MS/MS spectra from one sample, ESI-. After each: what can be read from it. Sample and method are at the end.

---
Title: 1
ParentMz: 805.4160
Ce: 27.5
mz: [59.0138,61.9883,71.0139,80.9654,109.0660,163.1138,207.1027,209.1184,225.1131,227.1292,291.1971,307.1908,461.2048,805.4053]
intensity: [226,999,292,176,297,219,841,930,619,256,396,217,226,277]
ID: Fragments with one fitting formula: 109.0660 C7H9O-, 71.0139 C3H3O2-, 59.0138 C2H3O2-. Formula: undetermined. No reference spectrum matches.

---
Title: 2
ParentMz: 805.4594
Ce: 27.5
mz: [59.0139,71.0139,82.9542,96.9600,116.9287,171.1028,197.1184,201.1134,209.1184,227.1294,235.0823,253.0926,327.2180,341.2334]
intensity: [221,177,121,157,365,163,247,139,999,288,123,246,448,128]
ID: Best ion formula, uncertain: C40H69O16-. (p = 0.63).
Peak assignments: 341.2334 C19H33O5- | 327.2180 C18H31O5- | 253.0926 C9H17O8- | 235.0823 C9H15O7- | 227.1294 C12H19O4- | 209.1184 C12H17O3- | 201.1134 C10H17O4- | 197.1184 C11H17O3- | 171.1028 C9H15O3- | 71.0139 C3H3O2- | 59.0139 C2H3O2-

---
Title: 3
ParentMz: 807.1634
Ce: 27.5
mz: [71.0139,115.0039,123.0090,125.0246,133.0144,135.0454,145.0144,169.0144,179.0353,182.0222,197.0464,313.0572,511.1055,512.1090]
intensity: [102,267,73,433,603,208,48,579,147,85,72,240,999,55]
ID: Best ion formula, uncertain: C35H35O22-. (p = 0.69).
Peak assignments: 313.0572 C13H13O9- | 197.0464 C9H9O5- | 179.0353 C9H7O4- | 169.0144 C7H5O5- | 145.0144 C5H5O5- | 135.0454 C8H7O2- | 133.0144 C4H5O5- | 125.0246 C6H5O3- | 115.0039 C4H3O4- | 71.0139 C3H3O2-

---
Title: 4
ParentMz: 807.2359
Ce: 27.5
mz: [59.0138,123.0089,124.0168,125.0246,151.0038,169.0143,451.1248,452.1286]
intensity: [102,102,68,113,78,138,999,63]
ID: Likely formula C37H44O20 ([M-H]-, ion C37H43O20-). (p = 0.73).
Peak assignments: 451.1248 C21H23O11- | 169.0143 C7H5O5- | 125.0246 C6H5O3- | 59.0138 C2H3O2-

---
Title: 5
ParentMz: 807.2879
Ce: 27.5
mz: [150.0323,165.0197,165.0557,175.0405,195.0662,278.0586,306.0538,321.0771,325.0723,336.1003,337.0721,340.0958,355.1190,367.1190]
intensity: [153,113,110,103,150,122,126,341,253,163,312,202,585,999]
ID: Likely formula C42H48O16 ([M-H]-, ion C42H47O16-). (p = 0.83).
Peak assignments: 367.1190 C21H19O6- | 355.1190 C20H19O6- | 340.0958 C19H16O6-• | 337.0721 C19H13O6- | 336.1003 C20H16O5-• | 325.0723 C18H13O6- | 321.0771 C19H13O5- | 306.0538 C18H10O5-• | 278.0586 C17H10O4-• | 195.0662 C10H11O4- | 175.0405 C10H7O3- | 165.0557 C9H9O3- | 165.0197 C8H5O4- | 150.0323 C8H6O3-•

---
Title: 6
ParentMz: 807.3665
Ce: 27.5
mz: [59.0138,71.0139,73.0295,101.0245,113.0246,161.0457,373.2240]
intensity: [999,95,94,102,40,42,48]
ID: Fragments with one fitting formula: 101.0245 C4H5O3-, 73.0295 C3H5O2-, 71.0139 C3H3O2-, 59.0138 C2H3O2-. Formula: undetermined. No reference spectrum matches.

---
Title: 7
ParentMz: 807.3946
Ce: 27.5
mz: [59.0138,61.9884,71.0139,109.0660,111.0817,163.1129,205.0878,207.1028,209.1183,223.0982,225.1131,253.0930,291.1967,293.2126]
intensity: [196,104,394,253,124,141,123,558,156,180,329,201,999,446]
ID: Fragments with one fitting formula: 163.1129 C11H15O-, 111.0817 C7H11O-, 109.0660 C7H9O-, 71.0139 C3H3O2-, 59.0138 C2H3O2-. Formula: undetermined. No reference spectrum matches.

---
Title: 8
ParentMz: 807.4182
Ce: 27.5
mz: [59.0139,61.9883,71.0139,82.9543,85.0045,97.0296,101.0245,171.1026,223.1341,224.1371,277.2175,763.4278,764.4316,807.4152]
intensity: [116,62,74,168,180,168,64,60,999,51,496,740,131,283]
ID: Best ion formula, uncertain: C42H63O15-. (p = 0.60).
Peak assignments: 807.4152 C42H63O15- (precursor) | 763.4278 C41H63O13- | 277.2175 C18H29O2- | 223.1341 C13H19O3- | 171.1026 C9H15O3- | 101.0245 C4H5O3- | 97.0296 C5H5O2- | 71.0139 C3H3O2- | 59.0139 C2H3O2-
Structure candidates for C42H64O15 [M-H]-, most likely first: CC1CCC2(C(=O)O)CCC3(C(=O)O)C(=CCC4C5(C)CCC(OC6OC(CO)C(O)C(O)C6OC6OC(CO)C(O)C(O)C6O)C(C)(C)C5=CCC43C)C2C1C (0.15) | other (0.85)

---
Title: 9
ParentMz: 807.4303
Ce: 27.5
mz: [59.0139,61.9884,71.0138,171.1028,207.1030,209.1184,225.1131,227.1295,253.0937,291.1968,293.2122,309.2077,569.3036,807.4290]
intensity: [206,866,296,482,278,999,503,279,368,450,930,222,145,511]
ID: Fragments with one fitting formula: 171.1028 C9H15O3-, 71.0138 C3H3O2-, 59.0139 C2H3O2-. Formula: undetermined. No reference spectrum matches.

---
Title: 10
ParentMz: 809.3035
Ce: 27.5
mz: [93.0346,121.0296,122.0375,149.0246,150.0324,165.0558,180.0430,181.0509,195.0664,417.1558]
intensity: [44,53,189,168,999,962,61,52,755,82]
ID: Tentatively COc1cc(C(O)C(CO)Oc2c(OC)cc(C3OCC4C(c5cc(OC)c(OC(CO)C(O)c6ccc(O)c(OC)c6)c(OC)c5)OCC34)cc2OC)ccc1O or a related isomer (C42H50O16, [M-H]-). (p = 0.52).
Peak assignments: 417.1558 C22H25O8- | 195.0664 C10H11O4- | 181.0509 C9H9O4- | 165.0558 C9H9O3- | 150.0324 C8H6O3-• | 149.0246 C8H5O3- | 122.0375 C7H6O2-• | 121.0296 C7H5O2- | 93.0346 C6H5O-
Structure candidates for C42H50O16 [M-H]-, most likely first: COc1cc(C(O)C(CO)Oc2c(OC)cc(C3OCC4C(c5cc(OC)c(OC(CO)C(O)c6ccc(O)c(OC)c6)c(OC)c5)OCC34)cc2OC)ccc1O (0.17) | COc1cc(C(O)C(CO)Oc2ccc(C(O)C(CO)Oc3c(OC)cc(C4OCC5C(c6cc(OC)c(O)c(OC)c6)OCC45)cc3OC)cc2OC)ccc1O (0.08) | COc1cc(C(O)C(CO)Oc2c(OC)cc(C3OCC4C(c5cc(OC)c(OC(CO)C(O)c6cccc(O)c6OC)c(OC)c5)OCC34)cc2OC)ccc1O (0.03) | other (0.72)

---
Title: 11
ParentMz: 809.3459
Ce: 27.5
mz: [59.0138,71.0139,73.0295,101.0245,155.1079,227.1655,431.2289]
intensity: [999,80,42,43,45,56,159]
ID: Fragments with one fitting formula: 71.0139 C3H3O2-, 59.0138 C2H3O2-. Formula: undetermined. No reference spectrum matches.

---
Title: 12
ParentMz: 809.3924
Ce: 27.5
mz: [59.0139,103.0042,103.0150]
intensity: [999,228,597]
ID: Fragments with one fitting formula: 103.0042 C3H3O4-, 59.0139 C2H3O2-. Formula: undetermined. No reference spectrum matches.

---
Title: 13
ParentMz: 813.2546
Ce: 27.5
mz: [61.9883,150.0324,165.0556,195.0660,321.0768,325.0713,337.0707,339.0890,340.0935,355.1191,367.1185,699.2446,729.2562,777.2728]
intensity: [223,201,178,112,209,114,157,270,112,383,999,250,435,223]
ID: Formula: undetermined. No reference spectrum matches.

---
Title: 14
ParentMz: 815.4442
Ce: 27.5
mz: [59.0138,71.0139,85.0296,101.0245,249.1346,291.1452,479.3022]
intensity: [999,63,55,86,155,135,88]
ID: Best ion formula, uncertain: C41H67O16-. (p = 0.81).
Peak assignments: 479.3022 C27H43O7- | 291.1452 C13H23O7- | 249.1346 C11H21O6- | 101.0245 C4H5O3- | 85.0296 C4H5O2- | 71.0139 C3H3O2- | 59.0138 C2H3O2-

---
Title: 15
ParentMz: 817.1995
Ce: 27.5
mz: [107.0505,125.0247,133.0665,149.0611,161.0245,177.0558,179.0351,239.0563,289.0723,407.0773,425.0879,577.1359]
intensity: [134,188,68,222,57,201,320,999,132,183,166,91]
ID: Fragments with one fitting formula: 125.0247 C6H5O3-, 107.0505 C7H7O-. Formula: undetermined. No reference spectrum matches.

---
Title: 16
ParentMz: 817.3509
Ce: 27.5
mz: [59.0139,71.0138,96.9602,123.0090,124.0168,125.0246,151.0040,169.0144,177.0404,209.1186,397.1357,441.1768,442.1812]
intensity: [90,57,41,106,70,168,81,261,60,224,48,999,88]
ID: Fragments with one fitting formula: 125.0246 C6H5O3-, 71.0138 C3H3O2-, 59.0139 C2H3O2-. Formula: undetermined. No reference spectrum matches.

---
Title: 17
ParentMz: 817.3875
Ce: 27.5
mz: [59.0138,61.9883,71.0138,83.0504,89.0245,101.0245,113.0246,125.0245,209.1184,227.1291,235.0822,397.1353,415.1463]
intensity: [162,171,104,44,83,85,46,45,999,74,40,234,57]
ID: Fragments with one fitting formula: 101.0245 C4H5O3-, 89.0245 C3H5O3-, 71.0138 C3H3O2-, 59.0138 C2H3O2-. Formula: undetermined. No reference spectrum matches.

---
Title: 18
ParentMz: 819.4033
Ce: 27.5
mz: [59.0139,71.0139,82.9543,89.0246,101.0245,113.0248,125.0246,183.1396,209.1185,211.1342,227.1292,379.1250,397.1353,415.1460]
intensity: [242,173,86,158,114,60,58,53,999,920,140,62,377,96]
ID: Fragments with one fitting formula: 125.0246 C6H5O3-, 113.0248 C5H5O3-, 101.0245 C4H5O3-, 89.0246 C3H5O3-, 71.0139 C3H3O2-, 59.0139 C2H3O2-. Formula: undetermined. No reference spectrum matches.

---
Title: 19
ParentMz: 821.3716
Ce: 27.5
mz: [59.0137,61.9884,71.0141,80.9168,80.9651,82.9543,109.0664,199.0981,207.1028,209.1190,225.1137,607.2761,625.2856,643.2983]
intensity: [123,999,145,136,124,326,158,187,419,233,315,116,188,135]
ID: Fragments with one fitting formula: 109.0664 C7H9O-, 71.0141 C3H3O2-, 59.0137 C2H3O2-. Formula: undetermined. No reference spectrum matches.

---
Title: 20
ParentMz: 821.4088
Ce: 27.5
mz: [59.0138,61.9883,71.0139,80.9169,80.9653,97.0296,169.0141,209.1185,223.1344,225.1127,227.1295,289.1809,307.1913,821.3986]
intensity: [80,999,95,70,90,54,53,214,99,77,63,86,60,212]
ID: Fragments with one fitting formula: 97.0296 C5H5O2-, 71.0139 C3H3O2-, 59.0138 C2H3O2-. Formula: undetermined. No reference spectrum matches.

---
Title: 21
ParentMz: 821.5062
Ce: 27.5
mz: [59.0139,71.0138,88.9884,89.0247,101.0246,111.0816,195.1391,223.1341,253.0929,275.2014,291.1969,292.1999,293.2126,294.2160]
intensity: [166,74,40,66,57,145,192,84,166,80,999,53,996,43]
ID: Fragments with one fitting formula: 111.0816 C7H11O-, 101.0246 C4H5O3-, 89.0247 C3H5O3-, 71.0138 C3H3O2-, 59.0139 C2H3O2-. Formula: undetermined. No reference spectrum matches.

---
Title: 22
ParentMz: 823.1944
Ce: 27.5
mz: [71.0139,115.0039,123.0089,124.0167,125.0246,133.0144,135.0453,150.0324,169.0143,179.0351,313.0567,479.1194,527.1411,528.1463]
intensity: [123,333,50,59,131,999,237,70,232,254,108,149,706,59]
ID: Best ion formula, uncertain: C36H39O22-. (p = 0.82).
Peak assignments: 527.1411 C23H27O14- | 479.1194 C22H23O12- | 313.0567 C13H13O9- | 179.0351 C9H7O4- | 169.0143 C7H5O5- | 135.0453 C8H7O2- | 133.0144 C4H5O5- | 125.0246 C6H5O3- | 115.0039 C4H3O4- | 71.0139 C3H3O2-

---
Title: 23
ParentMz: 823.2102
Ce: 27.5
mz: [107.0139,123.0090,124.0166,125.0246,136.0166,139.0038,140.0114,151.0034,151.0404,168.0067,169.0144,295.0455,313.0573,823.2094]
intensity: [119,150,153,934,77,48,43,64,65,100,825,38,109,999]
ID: Best ion formula, uncertain: C40H39O19-. (p = 0.68).
Peak assignments: 823.2094 C40H39O19- (precursor) | 313.0573 C13H13O9- | 295.0455 C13H11O8- | 169.0144 C7H5O5- | 168.0067 C7H4O5-• | 151.0404 C8H7O3- | 125.0246 C6H5O3- | 124.0166 C6H4O3-•

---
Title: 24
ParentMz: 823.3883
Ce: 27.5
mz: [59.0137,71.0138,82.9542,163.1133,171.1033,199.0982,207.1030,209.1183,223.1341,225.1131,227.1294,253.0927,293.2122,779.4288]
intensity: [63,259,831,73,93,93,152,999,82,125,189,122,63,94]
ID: Fragments with one fitting formula: 171.1033 C9H15O3-, 163.1133 C11H15O-, 71.0138 C3H3O2-, 59.0137 C2H3O2-. Formula: undetermined. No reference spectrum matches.

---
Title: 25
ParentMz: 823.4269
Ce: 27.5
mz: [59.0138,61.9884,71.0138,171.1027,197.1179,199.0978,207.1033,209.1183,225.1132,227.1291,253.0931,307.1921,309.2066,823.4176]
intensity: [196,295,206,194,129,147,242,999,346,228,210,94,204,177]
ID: Fragments with one fitting formula: 171.1027 C9H15O3-, 71.0138 C3H3O2-, 59.0138 C2H3O2-. Formula: undetermined. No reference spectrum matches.

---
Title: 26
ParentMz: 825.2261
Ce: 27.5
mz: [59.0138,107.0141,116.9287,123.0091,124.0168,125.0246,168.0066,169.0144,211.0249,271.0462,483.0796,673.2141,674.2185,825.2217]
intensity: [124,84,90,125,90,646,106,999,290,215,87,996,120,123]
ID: Likely formula C40H42O19 ([M-H]-, ion C40H41O19-). (p = 0.86).
Peak assignments: 825.2217 C40H41O19- (precursor) | 673.2141 C33H37O15- | 483.0796 C20H19O14- | 271.0462 C11H11O8- | 211.0249 C9H7O6- | 169.0144 C7H5O5- | 168.0066 C7H4O5-• | 125.0246 C6H5O3- | 59.0138 C2H3O2-

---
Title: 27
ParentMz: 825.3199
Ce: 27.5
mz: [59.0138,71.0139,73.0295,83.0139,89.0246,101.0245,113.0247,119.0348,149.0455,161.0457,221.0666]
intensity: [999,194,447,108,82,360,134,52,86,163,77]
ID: Best ion formula, uncertain: C39H53O19-. (p = 0.60).
Peak assignments: 221.0666 C8H13O7- | 161.0457 C6H9O5- | 149.0455 C5H9O5- | 119.0348 C4H7O4- | 113.0247 C5H5O3- | 101.0245 C4H5O3- | 89.0246 C3H5O3- | 83.0139 C4H3O2- | 73.0295 C3H5O2- | 71.0139 C3H3O2- | 59.0138 C2H3O2-

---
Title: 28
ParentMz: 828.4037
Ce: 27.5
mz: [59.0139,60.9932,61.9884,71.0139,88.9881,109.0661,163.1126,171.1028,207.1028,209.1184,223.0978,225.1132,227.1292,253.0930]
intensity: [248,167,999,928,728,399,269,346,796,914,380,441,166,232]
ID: Fragments with one fitting formula: 171.1028 C9H15O3-, 109.0661 C7H9O-, 71.0139 C3H3O2-, 59.0139 C2H3O2-. Formula: undetermined. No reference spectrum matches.

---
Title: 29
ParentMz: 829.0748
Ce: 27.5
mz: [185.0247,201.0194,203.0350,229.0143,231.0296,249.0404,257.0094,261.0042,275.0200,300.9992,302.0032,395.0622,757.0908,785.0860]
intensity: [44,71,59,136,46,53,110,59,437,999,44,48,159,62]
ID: Likely formula C35H26O24 ([M-H]-, ion C35H25O24-). (p = 0.85).
Peak assignments: 785.0860 C34H25O22- | 757.0908 C33H25O21- | 395.0622 C17H15O11- | 275.0200 C13H7O7- | 249.0404 C12H9O6- | 231.0296 C12H7O5- | 203.0350 C11H7O4-

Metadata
Source given for the study: Stachyurus yunnanensis
Instrument: Q Exactive
Dataset: Reference metabolome of Stachyurus yunnanensis, several tissues, redundant spectra removed
